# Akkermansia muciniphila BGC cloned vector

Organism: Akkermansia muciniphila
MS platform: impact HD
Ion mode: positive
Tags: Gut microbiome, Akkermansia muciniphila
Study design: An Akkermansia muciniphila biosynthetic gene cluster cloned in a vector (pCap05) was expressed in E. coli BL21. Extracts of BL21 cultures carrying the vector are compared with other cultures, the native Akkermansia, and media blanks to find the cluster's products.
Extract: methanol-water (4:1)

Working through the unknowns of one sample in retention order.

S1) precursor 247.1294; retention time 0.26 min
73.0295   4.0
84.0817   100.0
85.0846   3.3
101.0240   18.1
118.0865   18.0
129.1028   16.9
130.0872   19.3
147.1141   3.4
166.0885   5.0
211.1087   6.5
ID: Tentatively 6-amino-2-(3-carboxypropanoylamino)hexanoic acid, NCCCCC(NC(=O)CCC(=O)O)C(=O)O (C10H18N2O5, [M+H]+).
Candidates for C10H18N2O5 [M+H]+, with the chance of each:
- 6-amino-2-(3-carboxypropanoylamino)hexanoic acid, NCCCCC(NC(=O)CCC(=O)O)C(=O)O (70%)
- other (30%)
Peak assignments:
- 84.0817 = C5H10N+
- 101.0240 = C4H5O3+
- 118.0865 = C5H12NO2+
- 129.1028 = C6H13N2O+
- 130.0872 = C6H12NO2+
- 211.1087 = C10H15N2O3+

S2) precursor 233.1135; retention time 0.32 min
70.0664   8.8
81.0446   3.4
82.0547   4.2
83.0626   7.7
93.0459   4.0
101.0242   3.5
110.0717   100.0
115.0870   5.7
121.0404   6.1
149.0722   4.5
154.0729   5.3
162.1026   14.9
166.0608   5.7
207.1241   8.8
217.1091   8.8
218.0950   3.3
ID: Composition C9H17N2O5+; not identified further. A better scan would help confirm this.

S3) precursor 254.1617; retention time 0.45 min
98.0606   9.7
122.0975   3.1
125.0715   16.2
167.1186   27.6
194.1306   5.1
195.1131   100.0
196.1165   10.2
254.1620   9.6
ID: Tentatively Verpacamide A, NC(N)=NCCCC1NC(=O)C2CCCN2C1=O or a related isomer (C11H19N5O2, [M+H]+).
Candidates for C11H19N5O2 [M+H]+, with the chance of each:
- Verpacamide A, NC(N)=NCCCC1NC(=O)C2CCCN2C1=O (68%)
- other (32%)
Peak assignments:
- 98.0606 = C5H8NO+
- 125.0715 = C6H9N2O+
- 167.1186 = C9H15N2O+
- 194.1306 = C10H16N3O+
- 195.1131 = C10H15N2O2+
- 254.1620 = C11H20N5O2+ (precursor)

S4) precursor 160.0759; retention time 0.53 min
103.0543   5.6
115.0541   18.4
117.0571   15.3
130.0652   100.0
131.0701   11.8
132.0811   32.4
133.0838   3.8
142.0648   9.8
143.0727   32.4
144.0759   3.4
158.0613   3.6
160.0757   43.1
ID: Tentatively quinolin-4-ylmethanol, OCc1ccnc2ccccc12 (C10H9NO, [M+H]+).
Candidates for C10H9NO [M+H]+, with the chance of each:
- quinolin-4-ylmethanol, OCc1ccnc2ccccc12 (60%)
- other (40%)
Peak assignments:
- 103.0543 = C8H7+
- 115.0541 = C9H7+
- 117.0571 = C8H7N+•
- 130.0652 = C9H8N+
- 132.0811 = C9H10N+
- 143.0727 = C10H9N+•
- 160.0757 = C10H10NO+ (precursor)

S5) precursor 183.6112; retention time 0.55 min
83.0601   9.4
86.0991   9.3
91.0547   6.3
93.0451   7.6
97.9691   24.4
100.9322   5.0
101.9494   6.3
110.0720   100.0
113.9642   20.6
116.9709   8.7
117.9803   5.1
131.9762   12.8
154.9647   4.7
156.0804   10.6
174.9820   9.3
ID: Unknown.

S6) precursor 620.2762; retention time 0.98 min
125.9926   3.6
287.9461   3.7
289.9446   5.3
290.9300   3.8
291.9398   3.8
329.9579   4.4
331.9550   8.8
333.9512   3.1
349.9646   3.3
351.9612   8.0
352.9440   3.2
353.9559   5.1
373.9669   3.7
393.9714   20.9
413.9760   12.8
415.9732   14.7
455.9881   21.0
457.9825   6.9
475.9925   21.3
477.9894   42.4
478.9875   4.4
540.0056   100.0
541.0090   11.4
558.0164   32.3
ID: Composition C25H42N5O13+; not identified further. A better scan would help confirm this. Some main peaks are unassigned, so the spectrum may be mixed.

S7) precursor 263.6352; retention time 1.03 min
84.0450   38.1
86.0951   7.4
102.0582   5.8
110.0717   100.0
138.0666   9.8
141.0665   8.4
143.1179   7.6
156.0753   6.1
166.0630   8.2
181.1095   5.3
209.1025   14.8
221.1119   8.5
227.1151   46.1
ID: Not annotated.

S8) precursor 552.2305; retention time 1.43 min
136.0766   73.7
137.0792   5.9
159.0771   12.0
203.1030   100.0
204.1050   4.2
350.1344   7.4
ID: Tentatively CC(NC(=O)C(N)CC(=O)O)C(=O)NC(Cc1ccc(O)cc1)C(=O)N1CCCC1C(=O)NC(CO)C(=O)O or a related isomer (C24H33N5O10, [M+H]+).
Candidates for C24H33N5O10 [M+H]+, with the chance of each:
- CC(NC(=O)C(N)CC(=O)O)C(=O)NC(Cc1ccc(O)cc1)C(=O)N1CCCC1C(=O)NC(CO)C(=O)O (55%)
- other (45%)
Peak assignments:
- 136.0766 = C8H10NO+
- 159.0771 = C6H11N2O3+
- 203.1030 = C8H15N2O4+

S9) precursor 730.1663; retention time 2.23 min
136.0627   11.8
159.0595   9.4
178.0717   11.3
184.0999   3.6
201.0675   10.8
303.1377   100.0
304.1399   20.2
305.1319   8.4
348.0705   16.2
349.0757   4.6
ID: Likely 3'-dephospho-acetyl-coenzyme A, CC(=O)SCCNC(=O)CCNC(=O)C(O)C(C)(C)COP(=O)(O)OP(=O)(O)OCC1OC(n2cnc3c(N)ncnc32)C(O)C1O (C23H37N7O14P2S, [M+H]+).
Candidates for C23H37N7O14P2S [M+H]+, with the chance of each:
- 3'-dephospho-acetyl-coenzyme A, CC(=O)SCCNC(=O)CCNC(=O)C(O)C(C)(C)COP(=O)(O)OP(=O)(O)OCC1OC(n2cnc3c(N)ncnc32)C(O)C1O (72%)
- other (28%)
Peak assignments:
- 136.0627 = C5H6N5+ protonated adenine
- 159.0595 = C6H11N2OS+
- 178.0717 = C6H12NO5+

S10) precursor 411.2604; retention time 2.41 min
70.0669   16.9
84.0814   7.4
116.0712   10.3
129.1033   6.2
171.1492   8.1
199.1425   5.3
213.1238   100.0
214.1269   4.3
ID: [M+H]+ of C20H34N4O5; probably CC(C)C(N)C(=O)NC(C(=O)N1CCCC1C(=O)N1CCCC1C(=O)O)C(C)C or a near isomer.
Candidates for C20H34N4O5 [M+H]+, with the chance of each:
- CC(C)C(N)C(=O)NC(C(=O)N1CCCC1C(=O)N1CCCC1C(=O)O)C(C)C (77%)
- other (23%)
Peak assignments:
- 84.0814 = C5H10N+
- 116.0712 = C5H10NO2+
- 129.1033 = C6H13N2O+
- 171.1492 = C9H19N2O+
- 213.1238 = C10H17N2O3+

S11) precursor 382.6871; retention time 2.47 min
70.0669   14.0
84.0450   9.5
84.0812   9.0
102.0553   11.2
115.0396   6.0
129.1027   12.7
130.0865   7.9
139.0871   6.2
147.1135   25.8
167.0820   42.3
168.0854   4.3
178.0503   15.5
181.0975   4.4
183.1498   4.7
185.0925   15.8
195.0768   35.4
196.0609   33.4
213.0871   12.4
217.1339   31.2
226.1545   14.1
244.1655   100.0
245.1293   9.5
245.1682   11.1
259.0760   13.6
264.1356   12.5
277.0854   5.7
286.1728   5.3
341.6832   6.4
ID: Low-mass fragments fit 147.1135 C6H15N2O2+, 115.0396 C5H7O3+, 102.0553 C4H8NO2+, 84.0812 C5H10N+, 84.0450 C4H6NO+.

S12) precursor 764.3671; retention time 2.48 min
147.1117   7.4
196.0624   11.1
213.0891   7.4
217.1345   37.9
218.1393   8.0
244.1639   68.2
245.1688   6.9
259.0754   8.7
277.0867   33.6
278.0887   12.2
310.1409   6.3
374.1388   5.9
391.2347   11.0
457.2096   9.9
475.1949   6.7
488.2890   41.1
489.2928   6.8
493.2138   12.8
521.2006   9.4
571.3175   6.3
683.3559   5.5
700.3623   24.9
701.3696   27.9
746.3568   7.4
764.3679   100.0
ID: Ion C35H54N7O10S+, likely [M+H]+ of C35H53N7O10S; structure open.
Peak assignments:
- 217.1345 = C13H17N2O+
- 746.3568 = C35H52N7O9S+
- 764.3679 = C35H54N7O10S+ (precursor)

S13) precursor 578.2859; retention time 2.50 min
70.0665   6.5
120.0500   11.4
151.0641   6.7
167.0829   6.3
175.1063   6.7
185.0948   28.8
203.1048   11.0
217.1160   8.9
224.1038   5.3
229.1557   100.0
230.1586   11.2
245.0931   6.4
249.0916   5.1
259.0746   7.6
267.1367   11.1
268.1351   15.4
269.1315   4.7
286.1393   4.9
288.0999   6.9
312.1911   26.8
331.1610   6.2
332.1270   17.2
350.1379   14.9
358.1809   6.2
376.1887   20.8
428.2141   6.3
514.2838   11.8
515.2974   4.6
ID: Ion C24H44N5O9S+, likely [M+H]+ of C24H43N5O9S; structure open.
Peak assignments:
- 167.0829 = C8H11N2O2+
- 185.0948 = C11H11N3+•
- 203.1048 = C8H15N2O4+
- 224.1038 = C10H14N3O3+
- 229.1557 = C11H21N2O3+
- 286.1393 = C16H20N3S+
- 331.1610 = C13H23N4O6+
- 350.1379 = C13H24N3O6S+
- 358.1809 = C16H28N3O4S+
- 376.1887 = C11H30N5O7S+

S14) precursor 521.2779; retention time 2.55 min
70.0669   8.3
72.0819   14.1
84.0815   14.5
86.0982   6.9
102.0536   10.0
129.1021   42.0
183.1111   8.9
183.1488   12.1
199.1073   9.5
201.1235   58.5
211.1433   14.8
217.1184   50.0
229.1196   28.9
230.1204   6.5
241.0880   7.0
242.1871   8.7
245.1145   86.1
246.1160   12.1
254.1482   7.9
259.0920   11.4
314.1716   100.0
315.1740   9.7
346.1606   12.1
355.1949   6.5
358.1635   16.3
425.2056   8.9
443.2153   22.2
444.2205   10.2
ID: Low-mass fragments fit 84.0815 C5H10N+, 72.0819 C4H10N+.

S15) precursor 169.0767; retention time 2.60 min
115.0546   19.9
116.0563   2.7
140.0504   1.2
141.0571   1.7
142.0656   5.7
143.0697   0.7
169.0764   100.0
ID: Tentatively Norharman, c1ccc2c(c1)[nH]c1cnccc12 (C11H8N2, [M+H]+). Likely class: Indoles and derivatives.
Candidates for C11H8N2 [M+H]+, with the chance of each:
- Norharman, c1ccc2c(c1)[nH]c1cnccc12 (59%)
- 5-Carboline, c1ccc2c(c1)[nH]c1ccncc12 (5%)
- other (36%)
Peak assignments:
- 115.0546 = C9H7+
- 140.0504 = C10H6N+
- 142.0656 = C10H8N+
- 169.0764 = C11H9N2+ (precursor)

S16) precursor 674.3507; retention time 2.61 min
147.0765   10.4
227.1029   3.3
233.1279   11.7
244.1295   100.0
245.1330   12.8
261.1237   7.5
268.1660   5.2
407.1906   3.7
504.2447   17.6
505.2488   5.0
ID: Tentatively CC(N)C(=O)NC(C(=O)N1CCCC1C(=O)NC(Cc1ccc(O)cc1)C(=O)N1CCCC1C(=O)NC(CCC(N)=O)C(=O)O)C(C)C or a related isomer (C32H47N7O9, [M+H]+).
Candidates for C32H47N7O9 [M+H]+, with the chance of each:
- CC(N)C(=O)NC(C(=O)N1CCCC1C(=O)NC(Cc1ccc(O)cc1)C(=O)N1CCCC1C(=O)NC(CCC(N)=O)C(=O)O)C(C)C (51%)
- other (49%)
Peak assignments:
- 147.0765 = C5H11N2O3+
- 244.1295 = C10H18N3O4+
- 261.1237 = C14H17N2O3+
- 268.1660 = C13H22N3O3+
- 504.2447 = C19H34N7O9+

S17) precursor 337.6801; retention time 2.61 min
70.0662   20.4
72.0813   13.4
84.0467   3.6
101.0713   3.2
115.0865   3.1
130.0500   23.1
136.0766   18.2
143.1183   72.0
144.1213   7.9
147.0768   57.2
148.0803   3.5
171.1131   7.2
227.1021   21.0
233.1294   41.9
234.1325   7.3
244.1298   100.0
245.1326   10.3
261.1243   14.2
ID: Low-mass fragments fit 136.0766 C8H10NO+, 130.0500 C5H8NO3+, 72.0813 C4H10N+, 70.0662 C4H8N+.

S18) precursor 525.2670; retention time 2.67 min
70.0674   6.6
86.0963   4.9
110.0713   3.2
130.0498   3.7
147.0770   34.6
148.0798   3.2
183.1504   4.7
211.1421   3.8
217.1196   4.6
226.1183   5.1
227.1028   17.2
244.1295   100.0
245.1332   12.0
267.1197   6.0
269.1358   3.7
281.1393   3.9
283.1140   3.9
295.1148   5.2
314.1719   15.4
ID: Tentative composition C23H37N6O8+.
Peak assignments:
- 86.0963 = C5H12N+
- 147.0770 = C5H11N2O3+
- 183.1504 = C10H19N2O+
- 227.1028 = C10H15N2O4+
- 244.1295 = C10H18N3O4+
- 314.1719 = C14H24N3O5+

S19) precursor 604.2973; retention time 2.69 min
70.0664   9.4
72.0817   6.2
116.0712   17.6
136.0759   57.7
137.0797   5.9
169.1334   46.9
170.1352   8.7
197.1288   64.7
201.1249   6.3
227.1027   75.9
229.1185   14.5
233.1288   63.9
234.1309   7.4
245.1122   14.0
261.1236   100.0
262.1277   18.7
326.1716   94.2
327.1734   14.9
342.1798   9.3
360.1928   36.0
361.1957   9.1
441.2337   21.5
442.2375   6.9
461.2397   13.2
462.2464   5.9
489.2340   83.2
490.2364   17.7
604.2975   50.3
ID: [M+H]+ of C29H41N5O9; probably beta-casochemotide-1, CC(C)C(NC(=O)C1CCCN1C(=O)C(N)Cc1ccc(O)cc1)C(=O)NC(CCC(=O)O)C(=O)N1CCCC1C(=O)O or a near isomer. Likely class: Polypeptides.
Candidates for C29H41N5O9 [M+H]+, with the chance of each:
- beta-casochemotide-1, CC(C)C(NC(=O)C1CCCN1C(=O)C(N)Cc1ccc(O)cc1)C(=O)NC(CCC(=O)O)C(=O)N1CCCC1C(=O)O (74%)
- other (26%)
Peak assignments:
- 70.0664 = C4H8N+
- 72.0817 = C4H10N+
- 116.0712 = C5H10NO2+
- 136.0759 = C8H10NO+
- 197.1288 = C10H17N2O2+
- 201.1249 = C9H17N2O3+
- 229.1185 = C10H17N2O4+
- 233.1288 = C13H17N2O2+
- 245.1122 = C8H15N5O4+•
- 326.1716 = C15H24N3O5+
- 342.1798 = C14H24N5O5+
- 360.1928 = C19H26N3O4+
- 461.2397 = C23H33N4O6+
- 462.2464 = C20H36N3O9+
- 489.2340 = C24H33N4O7+
- 604.2975 = C29H42N5O9+ (precursor)
